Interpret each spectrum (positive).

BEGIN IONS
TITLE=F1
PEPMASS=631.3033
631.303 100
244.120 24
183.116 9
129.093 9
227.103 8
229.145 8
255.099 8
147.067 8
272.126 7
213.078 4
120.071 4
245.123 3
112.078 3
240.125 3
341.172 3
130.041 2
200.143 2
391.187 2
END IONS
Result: No formula scored well. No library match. RT 2.3 min.

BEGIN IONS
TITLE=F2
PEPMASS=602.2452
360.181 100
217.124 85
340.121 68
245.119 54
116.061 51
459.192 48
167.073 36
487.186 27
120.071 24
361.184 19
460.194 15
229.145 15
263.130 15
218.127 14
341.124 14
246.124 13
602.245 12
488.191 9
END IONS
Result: Best ion formula, uncertain: C27H40NO14+. Estimated probability 0.58. RT 2.8 min.
Peaks: m/z 116.061 C9H8+• | m/z 167.073 C12H9N+• | m/z 229.145 C15H19NO+• | m/z 245.119 C18H15N+• | m/z 263.130 C18H17NO+• | m/z 340.121 C12H22NO10+ | m/z 360.181 C20H26NO5+ | m/z 602.245 precursor

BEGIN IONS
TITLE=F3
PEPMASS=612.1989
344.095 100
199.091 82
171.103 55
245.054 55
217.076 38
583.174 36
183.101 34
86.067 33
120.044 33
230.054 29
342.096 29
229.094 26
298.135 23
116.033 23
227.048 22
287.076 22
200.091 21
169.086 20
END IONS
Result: By mass alone: 116.033 C4H6NO3+. No formula scored well. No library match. RT 2.9 min.

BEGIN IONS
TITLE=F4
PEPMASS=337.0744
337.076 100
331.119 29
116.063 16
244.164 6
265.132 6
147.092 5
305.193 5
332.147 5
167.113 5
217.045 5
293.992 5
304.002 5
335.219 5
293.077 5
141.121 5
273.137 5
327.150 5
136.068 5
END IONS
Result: No formula scored well. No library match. RT 4.2 min.

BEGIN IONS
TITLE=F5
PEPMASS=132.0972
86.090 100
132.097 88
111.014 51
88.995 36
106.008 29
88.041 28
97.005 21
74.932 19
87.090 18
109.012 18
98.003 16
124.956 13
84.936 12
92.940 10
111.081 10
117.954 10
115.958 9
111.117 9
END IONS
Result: Neutral losses: CH2O2 to 86.090. No formula scored well. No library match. RT 8.7 min.

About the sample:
Organism listed for the study: Homo sapiens
Acquired on: maXis
Preparation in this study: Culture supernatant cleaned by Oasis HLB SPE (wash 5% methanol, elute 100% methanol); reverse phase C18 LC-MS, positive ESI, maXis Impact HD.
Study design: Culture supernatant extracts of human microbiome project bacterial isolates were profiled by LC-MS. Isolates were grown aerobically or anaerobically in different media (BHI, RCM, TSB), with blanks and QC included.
Sample: medium: tryptic soy broth; strain: Acinetobacter radioresistens SK82; extract: SPE, 100% methanol elution; setting: aerobic; method: C18 reverse phase, positive ESI, maXis Impact HD; material: culture supernatant
Study: HMP cultures full set
Keywords: bacteria, cultures, gut
Repository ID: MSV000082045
